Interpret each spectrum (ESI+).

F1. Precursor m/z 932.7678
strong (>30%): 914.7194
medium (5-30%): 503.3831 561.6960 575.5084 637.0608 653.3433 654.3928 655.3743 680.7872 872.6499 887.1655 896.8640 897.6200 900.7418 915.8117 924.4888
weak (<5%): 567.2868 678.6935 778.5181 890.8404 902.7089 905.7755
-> Best ion formula, uncertain: C60H102NO6+. Much of the strong signal is not assigned to this ion. Observed at 1118 s.

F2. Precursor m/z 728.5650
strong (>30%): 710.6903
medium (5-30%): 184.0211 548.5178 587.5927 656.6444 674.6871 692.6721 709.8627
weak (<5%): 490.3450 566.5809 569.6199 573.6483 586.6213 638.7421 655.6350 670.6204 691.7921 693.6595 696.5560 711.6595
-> Best ion formula, uncertain: C41H78NO9+. A better scan would help confirm this. Much of the strong signal is not assigned to this ion. Observed at 1120 s.

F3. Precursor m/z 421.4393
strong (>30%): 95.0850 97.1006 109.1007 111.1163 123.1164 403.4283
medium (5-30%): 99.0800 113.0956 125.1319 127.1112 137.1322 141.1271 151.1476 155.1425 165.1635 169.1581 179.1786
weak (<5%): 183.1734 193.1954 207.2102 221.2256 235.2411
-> Precursor loses H2O to 403.4283. Assigned ions: 123.1164 C9H15+, 109.1007 C8H13+, 97.1006 C7H13+, 95.0850 C7H11+. C29H57O+; most likely C29H56O as [M+H]+. No structure assigned. Observed at 1123 s.
Possible structures for C29H56O [M+H]+ (probability): nonacos-10-en-2-one, CCCCCCCCCCCCCCCCCCC=CCCCCCCCC(C)=O (0.18); other (0.82)

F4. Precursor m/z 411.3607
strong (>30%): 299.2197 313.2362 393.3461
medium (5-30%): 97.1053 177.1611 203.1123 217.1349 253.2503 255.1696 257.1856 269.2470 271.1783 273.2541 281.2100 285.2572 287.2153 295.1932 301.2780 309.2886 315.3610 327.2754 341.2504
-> Best ion formula, uncertain: C29H47O+. Much of the strong signal is not assigned to this ion. Observed at 1125 s.

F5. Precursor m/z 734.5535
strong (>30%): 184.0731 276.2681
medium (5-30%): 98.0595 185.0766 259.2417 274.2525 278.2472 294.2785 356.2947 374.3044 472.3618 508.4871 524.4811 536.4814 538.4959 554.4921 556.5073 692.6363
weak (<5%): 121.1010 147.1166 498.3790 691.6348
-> Precursor loses C6H12O6 to 554.4921. Candidate ion formulas, none certain: C43H76NO8+ (91% of fragment height). The first would be C43H75NO8 as [M+H]+. Under C43H76NO8+: fragments: 554.4921 C37H64NO2+, 536.4814 C37H62NO+, 508.4871 C36H62N+, 278.2472 C18H32NO+, 276.2681 C19H34N+, 259.2417 C19H31+. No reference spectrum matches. Observed at 1126 s.

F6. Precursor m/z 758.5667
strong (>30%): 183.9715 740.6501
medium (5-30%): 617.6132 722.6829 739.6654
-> The ion is C42H81NO8P+. A better scan would help confirm this. Much of the strong signal is not assigned to this ion. Observed at 1129 s.

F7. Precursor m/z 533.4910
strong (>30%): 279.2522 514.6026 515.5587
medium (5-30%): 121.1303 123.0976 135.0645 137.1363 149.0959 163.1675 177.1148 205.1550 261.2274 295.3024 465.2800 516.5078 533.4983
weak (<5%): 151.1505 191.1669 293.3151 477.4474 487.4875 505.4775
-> Best ion formula, uncertain: C35H65O3+. A better scan would help confirm this. Much of the strong signal is not assigned to this ion. Observed at 1131 s.

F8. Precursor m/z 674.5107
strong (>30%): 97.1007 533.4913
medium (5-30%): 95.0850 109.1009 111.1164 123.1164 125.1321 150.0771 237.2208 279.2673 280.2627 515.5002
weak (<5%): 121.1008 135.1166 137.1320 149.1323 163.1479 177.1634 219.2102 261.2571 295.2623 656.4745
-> Precursor loses C2H8NO4P to 533.4913. Peaks explained: 533.4913 C35H65O3+, 111.1164 C8H15+, 97.1007 C7H13+. C37H73NO7P+; most likely C37H72NO7P as [M+H]+. No structure assigned. Likely class: Glycerophospholipids. Observed at 1132 s.

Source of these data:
Source given for the study: soil microbial community
Acquired on: LTQ Orbitrap Velos Pro
Study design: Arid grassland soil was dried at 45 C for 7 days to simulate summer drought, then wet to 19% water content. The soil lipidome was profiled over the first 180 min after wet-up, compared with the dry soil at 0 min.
Material: arid grassland soil
Treatment: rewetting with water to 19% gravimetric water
Time: 20 min after wet-up
Method: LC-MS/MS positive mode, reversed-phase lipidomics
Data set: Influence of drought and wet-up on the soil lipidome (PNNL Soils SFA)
